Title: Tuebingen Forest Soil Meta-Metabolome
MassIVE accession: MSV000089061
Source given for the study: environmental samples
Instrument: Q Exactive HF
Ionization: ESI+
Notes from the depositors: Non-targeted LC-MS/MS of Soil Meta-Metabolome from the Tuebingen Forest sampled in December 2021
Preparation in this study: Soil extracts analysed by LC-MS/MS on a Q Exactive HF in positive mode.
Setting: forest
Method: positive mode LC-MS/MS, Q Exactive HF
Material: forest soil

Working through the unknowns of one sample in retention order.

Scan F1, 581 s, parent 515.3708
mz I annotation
57.0705 4 C4H9+
71.0862 4 C5H11+
74.0971 13
81.0704 5 C6H9+
89.0602 11
93.0705 4 C7H9+
95.0861 5 C7H11+
121.0650 6 C8H9O+
133.0860 5
515.3708 100 C30H52NaO5+ precursor
ID: Ion formula probably C30H52NaO5+. This spectrum alone may not be enough to confirm it.
Ranked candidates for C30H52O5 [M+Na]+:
CC(C)=CCCC(C)=CCCC(C)(O)C1CCC(C2(C)CCC(C3(C)CCC(C(C)(C)O)O3)O2)O1 (8%)
Teurilene, CC(C)=CCCC(C)(O)C1CCC(C)(C2CCC(C3(C)CCC(C(C)(O)CCC=C(C)C)O3)O2)O1 (3%)
other (89%)

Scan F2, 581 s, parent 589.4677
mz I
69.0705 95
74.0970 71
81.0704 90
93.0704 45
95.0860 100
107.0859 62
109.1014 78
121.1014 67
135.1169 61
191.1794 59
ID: Small ions: 109.1014 C8H13+, 107.0859 C8H11+, 95.0860 C7H11+, 93.0704 C7H9+, 81.0704 C6H9+.

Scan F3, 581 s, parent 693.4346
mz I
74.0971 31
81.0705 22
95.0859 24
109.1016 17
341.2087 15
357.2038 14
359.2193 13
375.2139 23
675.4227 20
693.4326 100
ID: Small ions: 109.1016 C8H13+, 95.0859 C7H11+.

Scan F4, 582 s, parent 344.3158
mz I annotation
57.0706 9 C4H9+
70.0658 13 C4H8N+
74.0607 57 C3H8NO+
88.0762 63 C4H10NO+
92.0711 71 C3H10NO2+
95.0860 9 C7H11+
106.0866 100 C4H12NO2+
283.2632 16 C18H35O2+ (C2H7NO lost)
326.3051 33 C20H40NO2+ (H2O lost)
327.3101 8
ID: [M+H]+ of C20H41NO3; probably N,N-bis(2-hydroxyethyl)hexadecanamide, CCCCCCCCCCCCCCCC(=O)N(CCO)CCO or a near isomer.
Ranked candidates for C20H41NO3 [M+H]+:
N,N-bis(2-hydroxyethyl)hexadecanamide, CCCCCCCCCCCCCCCC(=O)N(CCO)CCO (73%)
other (27%)

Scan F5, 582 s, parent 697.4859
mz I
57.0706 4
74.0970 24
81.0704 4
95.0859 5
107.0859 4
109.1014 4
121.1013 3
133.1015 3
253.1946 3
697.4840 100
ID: Small ions: 109.1014 C8H13+, 107.0859 C8H11+, 95.0859 C7H11+, 81.0704 C6H9+.

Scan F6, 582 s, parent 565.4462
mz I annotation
67.0549 60 C5H7+
69.0705 44 C5H9+
74.0970 100
81.0704 97 C6H9+
83.0861 41 C6H11+
93.0703 43 C7H9+
95.0860 95 C7H11+
109.1015 65 C8H13+
121.1014 52
135.1169 45
ID: Ion formula probably C34H61O6+.

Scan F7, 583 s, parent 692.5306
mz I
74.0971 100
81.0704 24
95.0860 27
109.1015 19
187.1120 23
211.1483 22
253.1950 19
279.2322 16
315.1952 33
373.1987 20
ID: Small ions: 109.1015 C8H13+, 95.0860 C7H11+, 81.0704 C6H9+.

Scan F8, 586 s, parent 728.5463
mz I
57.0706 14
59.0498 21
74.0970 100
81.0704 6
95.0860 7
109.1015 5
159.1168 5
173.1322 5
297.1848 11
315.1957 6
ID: Small ions: 109.1015 C8H13+, 95.0860 C7H11+, 81.0704 C6H9+.

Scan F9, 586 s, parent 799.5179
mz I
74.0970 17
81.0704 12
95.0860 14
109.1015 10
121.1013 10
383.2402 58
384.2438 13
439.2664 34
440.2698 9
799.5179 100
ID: Small ions: 109.1015 C8H13+, 95.0860 C7H11+, 81.0704 C6H9+, 74.0970 C4H12N+.

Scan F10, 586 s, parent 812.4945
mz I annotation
109.0287 16 C6H5O2+
120.0809 100 C8H10N+
180.1019 74 C10H14NO2+
228.1017 98 C14H14NO2+
229.1051 16
246.1124 14 C14H16NO3+
256.0966 45 C15H14NO3+
288.1228 18 C16H18NO4+
306.1334 22 C16H20NO5+
324.1439 33 C16H22NO6+
ID: Likely formula C46H69NO11 ([M+H]+, ion C46H70NO11+).
Ranked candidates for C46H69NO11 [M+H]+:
saponaceol A, COC(=O)C(Cc1ccccc1)NC(=O)CC(C)(O)CC(=O)OC1C(O)CC2(C)C3=C(CCC2C1(C)C)C1(C)CCC(C2CCC(C(C)(C)O)OC2O)C1(C)C(O)C3 (38%)
COC(=O)C(Cc1ccccc1)NC(=O)CC(C)(O)CC(=O)OC1C(O)CC2(C)C3=C(C(O)CC2C1(C)C)C1(C)CCC(C(C)CCC(=O)C(C)(C)O)C1(C)C(O)C3 (in silico) (3%)
other (59%)

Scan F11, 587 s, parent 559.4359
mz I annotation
55.0549 72 C4H7+
81.0704 59 C6H9+
83.0860 100 C6H11+
95.0859 79 C7H11+
107.0858 44 C8H11+
109.1014 51 C8H13+
121.1013 46
135.0804 42 C9H11O+
149.0961 91 C10H13O+
149.1324 38 C11H17+
ID: Ion formula probably C35H59O5+.

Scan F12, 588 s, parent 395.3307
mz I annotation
57.0706 19 C4H9+
69.0705 100 C5H9+
70.0739 6
81.0705 10 C6H9+
83.0861 26 C6H11+
95.0860 7 C7H11+
125.1327 6 C9H17+
211.1480 7 C16H19+ (C12H24O lost)
251.1795 7 C19H23+ (C9H20O lost)
395.3313 7 C28H43O+ precursor
ID: Likely formula C28H42O ([M+H]+, ion C28H43O+). Likely class: Steroids and steroid derivatives.
Ranked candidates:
CC(C)C(C)C=CC(C)C1CC=C2C3=C(CCC21C)C1(C)CCC(O)CC1=CC3 as [M+H]+ (34%)
Cerevisterol, CC(C)C(C)C=CC(C)C1CCC2C3=CC(O)C4(O)CC(O)CCC4(C)C3CCC21C as [M+H-2H2O]+ (14%)
other (52%)

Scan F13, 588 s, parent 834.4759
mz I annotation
74.0971 11 C4H12N+
95.0860 9 C7H11+
202.0840 38 C10H13NNaO2+
215.1273 11 C11H19O4+
244.0945 15 C12H15NNaO3+
284.1259 13 C15H19NNaO3+
346.1261 100 C16H21NNaO6+
347.1292 19
511.3398 12 C30H48NaO5+
834.4750 74 C46H69NNaO11+ precursor
ID: Ion formula probably C46H69NNaO11+.

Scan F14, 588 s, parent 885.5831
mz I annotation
74.0971 38 C4H12N+
120.0810 83 C8H10N+
180.1020 76 C10H14NO2+
228.1018 99 C14H14NO2+
256.0966 54 C15H14NO3+
264.1230 18 C14H18NO4+
288.1230 29 C16H18NO4+
306.1334 43 C16H20NO5+
324.1440 100 C16H22NO6+
325.1471 19
ID: Ion formula probably C50H81N2O11+.

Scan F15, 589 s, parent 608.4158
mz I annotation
69.0705 46 C5H9+
81.0705 23 C6H9+
95.0860 27 C7H11+
107.0859 23 C8H11+
109.1015 19 C8H13+
157.1013 31 C12H13+
159.1169 31
191.1794 18 C14H23+
377.3201 100
378.3239 35
ID: Likely formula C34H54O8 ([M+NH4]+, ion C34H58NO8+).
Ranked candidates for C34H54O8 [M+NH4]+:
Ergosterol peroxide glucoside, CC(C)C(C)C=CC(C)C1CCC2C1(C)CCC1C23C=CC2(CC(OC4OC(CO)C(O)C(O)C4O)CCC12C)OO3 (19%)
other (81%)

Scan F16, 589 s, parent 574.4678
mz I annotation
60.0451 100 C2H6NO+
81.0705 34 C6H9+
83.0861 26 C6H11+
95.0860 52 C7H11+
109.1015 37 C8H13+
175.1482 39 C13H19+
193.1589 30 C13H21O+
264.2686 69 C18H34N+
282.2792 67 C18H36NO+
538.4471 26 C32H60NO5+ (2 H2O lost)
ID: A weak lead: Cer 32:1;O6, C32H63NO7, [M+H]+.

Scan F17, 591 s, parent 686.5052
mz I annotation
74.0970 43
81.0705 15 C6H9+
89.0602 29 C4H9O2+
95.0860 18 C7H11+
109.1015 16 C8H13+
121.1014 13
173.1325 12 C13H17+
255.2323 100 C16H31O2+
256.2356 18
686.5065 44 C34H72NO12+ precursor
ID: Ion formula probably C34H72NO12+. This spectrum alone may not be enough to confirm it.

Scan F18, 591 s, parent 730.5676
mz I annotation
57.0342 3
57.0706 12 C4H9+
59.0498 100 C3H7O+
60.0531 4
74.0970 7
115.1119 10 C7H15O+
117.0912 6 C6H13O2+
173.1535 7 C10H21O2+
ID: Likely formula C37H76O12 ([M+NH4]+, ion C37H80NO12+).
Ranked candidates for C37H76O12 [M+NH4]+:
CCCCOCC(C)OCC(C)OCC(C)OCC(C)OCC(C)OCC(C)OCC(C)OCC(C)OCC(C)OCC(C)OCC(C)O (35%)
CCCCOC(C)COC(C)COC(C)COC(C)COC(C)COC(C)COC(C)COC(C)COC(C)COC(C)COC(C)CO (20%)
CCCCOCCCOCCCOCCCOCCCOCCCOCCCOCCCOCCCOCCCOCCCOCCCO (3%)
other (42%)

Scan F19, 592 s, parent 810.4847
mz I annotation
74.0970 29
81.0340 47 C5H5O+
85.0289 17 C4H5O2+
97.0288 24 C5H5O2+
109.0287 100 C6H5O2+
127.0391 62 C6H7O3+
169.0496 16 C8H9O4+
187.0600 39 C8H11O5+
229.0704 24 C10H13O6+
247.0811 14 C10H15O7+
ID: Ion formula probably C39H72NO16+.

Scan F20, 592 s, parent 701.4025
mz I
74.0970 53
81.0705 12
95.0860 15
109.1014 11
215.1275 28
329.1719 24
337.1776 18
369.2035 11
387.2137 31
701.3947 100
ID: Small ions: 109.1014 C8H13+, 95.0860 C7H11+.

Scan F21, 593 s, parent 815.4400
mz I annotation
74.0970 100
81.0704 41 C6H9+
93.0704 22 C7H9+
95.0859 48 C7H11+
107.0858 36 C8H11+
109.1016 32 C8H13+
121.1014 36
133.1013 26
145.1013 23
191.1793 24 C14H23+
ID: Likely formula C39H68O16 ([M+Na]+, ion C39H68NaO16+). Another ion of the same compound would help confirm this.

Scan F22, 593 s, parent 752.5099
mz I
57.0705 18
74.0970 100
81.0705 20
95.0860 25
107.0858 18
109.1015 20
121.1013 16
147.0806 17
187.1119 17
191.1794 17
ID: Small ions: 109.1015 C8H13+, 107.0858 C8H11+, 95.0860 C7H11+.

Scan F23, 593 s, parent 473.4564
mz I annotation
67.0549 42 C5H7+
69.0705 57 C5H9+
74.0971 33
81.0704 91 C6H9+
83.0861 51 C6H11+
95.0860 100 C7H11+
97.1016 52 C7H13+
109.1015 67 C8H13+
121.1014 31
135.1168 31
ID: Likely formula C29H60O4 ([M+H]+, ion C29H61O4+). Likely class: Fatty Acyls. This scan alone may not settle the call.

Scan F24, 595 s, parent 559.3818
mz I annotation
69.0705 4 C5H9+
74.0970 8
81.0705 5 C6H9+
95.0859 8 C7H11+
107.0859 4 C8H11+
109.1016 6 C8H13+
121.1015 4
173.1324 3 C13H17+
191.1792 4 C14H23+
559.3812 100 C28H56NaO9+ precursor
ID: Ion formula probably C28H56NaO9+. Another ion of the same compound would help confirm this.

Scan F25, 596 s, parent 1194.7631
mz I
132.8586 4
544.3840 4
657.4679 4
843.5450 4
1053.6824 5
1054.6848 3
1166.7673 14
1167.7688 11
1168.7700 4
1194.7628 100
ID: No annotation.

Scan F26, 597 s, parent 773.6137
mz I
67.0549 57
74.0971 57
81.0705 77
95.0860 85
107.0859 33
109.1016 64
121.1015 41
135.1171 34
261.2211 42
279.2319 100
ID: Small ions: 109.1016 C8H13+, 107.0859 C8H11+, 95.0860 C7H11+.

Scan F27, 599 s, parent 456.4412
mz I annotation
69.0705 9 C5H9+
81.0705 6 C6H9+
95.0860 7 C7H11+
100.1124 8 C6H14N+
109.1015 5 C8H13+
308.3316 5 C21H42N+ (C7H16O3 lost)
364.3936 28 C25H50N+ (C3H8O3 lost)
365.3971 8
396.4199 100 C26H54NO+ (C2H4O2 lost)
397.4233 31
ID: Likely formula C28H57NO3 ([M+H]+, ion C28H58NO3+).

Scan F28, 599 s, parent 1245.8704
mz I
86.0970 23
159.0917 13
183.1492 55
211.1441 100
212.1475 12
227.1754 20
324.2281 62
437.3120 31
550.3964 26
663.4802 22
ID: Small ions: 159.0917 C10H11N2+, 86.0970 C5H12N+. Possible markers: 86.0970 (leucine or isoleucine immonium).

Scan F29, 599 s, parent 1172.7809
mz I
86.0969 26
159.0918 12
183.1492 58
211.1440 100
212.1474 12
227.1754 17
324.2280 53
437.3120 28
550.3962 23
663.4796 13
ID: Small ions: 159.0918 C10H11N2+, 86.0969 C5H12N+. Possible markers: 86.0969 (leucine or isoleucine immonium).

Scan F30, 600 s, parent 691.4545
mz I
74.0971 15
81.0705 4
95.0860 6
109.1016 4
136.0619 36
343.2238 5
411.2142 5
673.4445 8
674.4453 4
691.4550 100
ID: Precursor loses H2O to 673.4445. Small ions: 136.0619 C5H6N5+, 109.1016 C8H13+, 95.0860 C7H11+. Possible markers: 136.0619 (protonated adenine).

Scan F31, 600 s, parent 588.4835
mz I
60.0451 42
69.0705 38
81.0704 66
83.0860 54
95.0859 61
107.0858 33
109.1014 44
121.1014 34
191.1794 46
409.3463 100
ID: Ranked ion formulas (unconfirmed): C33H66NO7+ (69% of fragment height). Under C33H66NO7+: fragments: 191.1794 C14H23+, 109.1014 C8H13+, 107.0858 C8H11+, 95.0859 C7H11+, 83.0860 C6H11+, 81.0704 C6H9+, 69.0705 C5H9+, 60.0451 C2H6NO+.

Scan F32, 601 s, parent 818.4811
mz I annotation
74.0971 8 C4H12N+
95.0860 5 C7H11+
202.0838 36 C10H13NNaO2+
243.1585 6 C13H23O4+
244.0945 14 C12H15NNaO3+
284.1257 13 C15H19NNaO3+
286.1047 5 C14H17NNaO4+
346.1259 100 C16H21NNaO6+
347.1294 18
818.4799 65 C46H69NNaO10+ precursor
ID: Ion formula probably C46H69NNaO10+.

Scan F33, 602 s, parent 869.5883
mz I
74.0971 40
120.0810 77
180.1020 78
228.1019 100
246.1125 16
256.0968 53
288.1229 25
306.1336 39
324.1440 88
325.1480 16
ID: Small ions: 120.0810 C8H10N+. Possible markers: 120.0810 (phenylalanine immonium).

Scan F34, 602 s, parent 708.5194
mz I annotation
57.0706 13 C4H9+
74.0970 100
81.0705 6 C6H9+
95.0860 8 C7H11+
107.0861 5 C8H11+
109.1015 7 C8H13+
136.0619 8
187.1115 6 C13H15O+
303.2309 5
315.1952 9 C20H27O3+
ID: Ion formula probably C44H70NO6+.
